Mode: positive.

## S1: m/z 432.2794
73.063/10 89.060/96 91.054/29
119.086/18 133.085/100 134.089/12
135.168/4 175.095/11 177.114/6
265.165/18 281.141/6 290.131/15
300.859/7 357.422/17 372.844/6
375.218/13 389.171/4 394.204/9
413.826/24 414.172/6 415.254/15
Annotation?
Ion formula probably C18H42NO10+. A better scan would help confirm this. RT 207 s.

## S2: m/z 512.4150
57.069/100 [C4H9+] 85.100/47 [C6H13+] 89.059/76 [C4H9O2+]
113.059/60 [C6H9O2+] 133.088/11 134.090/15
177.111/31 195.119/10 221.138/31 [C10H21O5+]
222.140/40 225.009/19 257.246/57 [C16H33O2+]
283.172/32 301.268/11 327.198/14
363.882/23 364.858/32 423.758/18
456.741/25 467.359/15 [C24H51O8+ (loss of C2H7N)] 473.189/37
495.392/40
What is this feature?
Ion C26H58NO8+, likely [M+NH4]+ of C26H54O8; structure open. RT 218 s.
Structure candidates for C26H54O8 [M+NH4]+, most likely first: Dodecylheptaglycol, CCCCCCCCCCCCOCCOCCOCCOCCOCCOCCOCCO: 46% | CCCCCCOCCOCCOCCOCCOCCOCCOCCOCCCCCC: 3% | none of these: 51%

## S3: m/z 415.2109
69.044/9 77.037/8 89.059/10
99.044/5 [C5H7O2+] 119.085/100 [C9H11+] 120.088/5
121.090/8 133.085/3 134.092/6
135.080/4 136.083/9 184.082/5
234.162/5 235.095/4 [C13H15O4+] 280.841/4
287.199/9 327.176/16 329.181/7
349.154/9 349.843/8 357.192/4
358.188/13 387.196/3
Which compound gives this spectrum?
Ion formula probably C24H31O6+. RT 211 s.
Structure candidates for C24H30O6 [M+H]+, most likely first: Austinoneol, C=C1C2(C)CC3=C(C)C4(C=CC(=O)OC4(C)C)CCC3(C)C1(C(=O)OC)C(=O)C2O: 17% | none of these: 83%

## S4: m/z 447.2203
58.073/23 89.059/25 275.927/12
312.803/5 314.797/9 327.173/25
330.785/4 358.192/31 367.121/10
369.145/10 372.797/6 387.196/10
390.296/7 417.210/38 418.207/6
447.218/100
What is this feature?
Tentative formulas, best first: C25H35O5S+, score 0.10. Mass differences fit CH2O to 417.210. By mass alone: 89.059 C4H9O2+. Often a marker: 89.059 (polyethylene glycol unit); isomers are possible. RT 220 s.

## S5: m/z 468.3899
57.069/36 [C4H9+] 85.102/28 [C6H13+] 89.060/48
133.085/100 133.108/6 159.116/7 [C12H15+]
177.110/36 185.149/24 196.167/13
256.265/41 284.179/18 386.988/5
401.906/13 423.353/26 427.221/14
433.781/6
Identity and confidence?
Ion C24H54NO7+, likely [M+NH4]+ of C24H50O7; structure open. RT 245 s.
Structure candidates for C24H50O7 [M+NH4]+, most likely first: Hexaethylene glycol monododecyl ether, CCCCCCCCCCCCOCCOCCOCCOCCOCCOCCO: 46% | CCCCCCOCCOCCOCCOCCOCCOCCOCCCCCC: 8% | none of these: 46%

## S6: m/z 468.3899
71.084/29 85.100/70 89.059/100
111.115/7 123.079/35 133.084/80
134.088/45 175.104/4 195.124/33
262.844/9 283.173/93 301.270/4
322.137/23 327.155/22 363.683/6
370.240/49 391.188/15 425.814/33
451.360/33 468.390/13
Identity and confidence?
Ion formula C24H54NO7+; adduct and structure open. A better scan would help confirm this. Much of the strong signal is not assigned to this ion. RT 274 s.

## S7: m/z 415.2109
56.056/13 72.080/8 73.064/10 [C4H9O+]
74.059/12 89.059/7 104.056/14
105.072/2 106.072/14 107.086/7 [C8H11+]
112.119/3 117.068/8 119.050/7 [C8H7O+]
119.085/100 [C9H11+] 120.088/15 133.065/10 [C9H9O+]
147.066/6 [C6H11O4+] 150.011/6 150.126/9
181.025/7 231.821/7 251.198/5
358.152/6
Best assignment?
Ion formula probably C24H31O6+. RT 236 s.
Structure candidates for C24H30O6 [M+H]+, most likely first: Dimethyldibenzylidene sorbitol, Cc1ccc(C2OC3COC(c4ccc(C)c(C)c4)OC3C(C(O)CO)O2)cc1C: 14% | none of these: 86%

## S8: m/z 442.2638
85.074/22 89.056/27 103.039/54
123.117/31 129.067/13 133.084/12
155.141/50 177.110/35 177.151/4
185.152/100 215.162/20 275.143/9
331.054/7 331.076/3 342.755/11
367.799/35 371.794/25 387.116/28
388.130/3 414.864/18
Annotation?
By mass alone: 123.117 C9H15+, 103.039 C4H7O3+. RT 222 s.

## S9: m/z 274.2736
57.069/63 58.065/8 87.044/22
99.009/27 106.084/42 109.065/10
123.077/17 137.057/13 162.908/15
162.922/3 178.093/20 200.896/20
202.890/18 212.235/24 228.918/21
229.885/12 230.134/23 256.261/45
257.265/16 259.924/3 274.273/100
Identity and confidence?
Ion C16H36NO2+, likely [M+H]+ of C16H35NO2; structure open. Much of the strong signal is not assigned to this ion. RT 240 s.

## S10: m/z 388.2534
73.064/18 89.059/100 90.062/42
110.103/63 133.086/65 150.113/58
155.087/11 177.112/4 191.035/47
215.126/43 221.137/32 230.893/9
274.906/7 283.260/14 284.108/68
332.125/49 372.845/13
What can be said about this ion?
Ion formula probably C16H38NO9+. Much of the strong signal is not assigned to this ion. RT 226 s.

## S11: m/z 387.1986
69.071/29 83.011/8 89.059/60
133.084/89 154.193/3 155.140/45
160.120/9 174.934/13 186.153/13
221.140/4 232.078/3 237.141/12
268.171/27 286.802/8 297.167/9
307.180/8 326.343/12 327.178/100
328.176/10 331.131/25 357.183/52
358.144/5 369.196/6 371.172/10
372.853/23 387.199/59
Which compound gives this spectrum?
Mass differences fit C2H4O2 to 327.178. By mass alone: 89.059 C4H9O2+. Often a marker: 89.059 (polyethylene glycol unit); isomers are possible. RT 207 s.

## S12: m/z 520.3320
87.042/3 89.060/76 [C4H9O2+] 133.085/100 [C6H13O3+]
134.088/45 178.115/11 222.144/24
251.952/11 265.164/19 [C12H25O6+] 266.163/27
313.061/8 329.933/3 336.224/19
437.336/6 441.791/9 503.310/13
What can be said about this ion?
[M+NH4]+ of C22H46O12; best candidate, uncertain: undecaethylene glycol, OCCOCCOCCOCCOCCOCCOCCOCCOCCOCCOCCO. Likely class: Organooxygen compounds. A better scan would help confirm this. RT 225 s.
Structure candidates for C22H46O12 [M+NH4]+, most likely first: undecaethylene glycol, OCCOCCOCCOCCOCCOCCOCCOCCOCCOCCOCCO: 55% | none of these: 45%

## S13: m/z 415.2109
88.075/11 105.071/8 [C8H9+] 117.069/7 [C9H9+]
119.085/100 [C9H11+] 120.086/4 125.096/4
129.054/8 [C6H9O3+] 134.088/14 135.079/6 [C9H11O+]
153.090/8 [C9H13O2+] 306.127/13 326.307/5
327.916/9 328.180/8 331.126/6
356.772/11 398.835/4
Which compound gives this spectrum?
Ion formula probably C24H31O6+. RT 263 s.
Structure candidates for C24H30O6 [M+H]+, most likely first: Austinoneol, C=C1C2(C)CC3=C(C)C4(C=CC(=O)OC4(C)C)CCC3(C)C1(C(=O)OC)C(=O)C2O: 17% | Dimethyldibenzylidene sorbitol, Cc1ccc(C2OC3COC(c4ccc(C)c(C)c4)OC3C(C(O)CO)O2)cc1C: 4% | none of these: 79%

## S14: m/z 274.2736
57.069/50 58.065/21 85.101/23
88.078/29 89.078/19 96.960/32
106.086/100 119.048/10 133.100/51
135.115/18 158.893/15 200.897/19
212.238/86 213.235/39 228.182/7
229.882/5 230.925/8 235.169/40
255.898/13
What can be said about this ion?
Ion formula C16H36NO2+; adduct and structure open. RT 268 s.

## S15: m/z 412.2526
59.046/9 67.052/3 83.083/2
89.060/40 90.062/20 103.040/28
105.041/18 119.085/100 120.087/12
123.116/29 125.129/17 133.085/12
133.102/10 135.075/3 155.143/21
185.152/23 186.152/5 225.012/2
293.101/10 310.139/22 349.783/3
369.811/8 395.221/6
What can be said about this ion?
By mass alone: 155.143 C10H19O+, 133.102 C10H13+, 123.116 C9H15+, 119.085 C9H11+, 89.060 C4H9O2+. Often a marker: 89.060 (polyethylene glycol unit); isomers are possible. RT 217 s.

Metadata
Species: Tunicata
Acquired on: 6545 Q-TOF LC/MS
Preparation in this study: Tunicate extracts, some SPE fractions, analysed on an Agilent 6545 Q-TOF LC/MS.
Material: tunicate
Method: Agilent 6545 Q-TOF LC/MS
Project: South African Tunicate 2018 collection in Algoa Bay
